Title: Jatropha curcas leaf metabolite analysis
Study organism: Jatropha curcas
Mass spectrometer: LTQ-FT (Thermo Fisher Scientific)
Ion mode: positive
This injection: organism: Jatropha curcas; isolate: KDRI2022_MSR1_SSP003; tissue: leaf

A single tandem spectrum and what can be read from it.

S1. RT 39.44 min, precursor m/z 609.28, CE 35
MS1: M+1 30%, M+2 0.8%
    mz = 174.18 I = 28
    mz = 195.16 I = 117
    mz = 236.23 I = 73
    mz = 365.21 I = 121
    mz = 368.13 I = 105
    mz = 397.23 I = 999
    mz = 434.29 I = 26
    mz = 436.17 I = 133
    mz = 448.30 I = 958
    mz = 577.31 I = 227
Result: Tentatively Reserpine, COC(=O)C1C2CC3c4[nH]c5cc(OC)ccc5c4CCN3CC2CC(OC(=O)c2cc(OC)c(OC)c(OC)c2)C1OC (C33H40N2O9, [M+H]+). The call may need more than this one scan. Estimated probability 0.51.
Ranked candidates for C33H40N2O9 [M+H]+: 0.51 Reserpine, COC(=O)C1C2CC3c4[nH]c5cc(OC)ccc5c4CCN3CC2CC(OC(=O)c2cc(OC)c(OC)c(OC)c2)C1OC; 0.07 Methoserpidine, COC(=O)C1C2CC3c4[nH]c5ccc(OC)cc5c4CCN3CC2CC(OC(=O)c2cc(OC)c(OC)c(OC)c2)C1OC; 0.42 something else
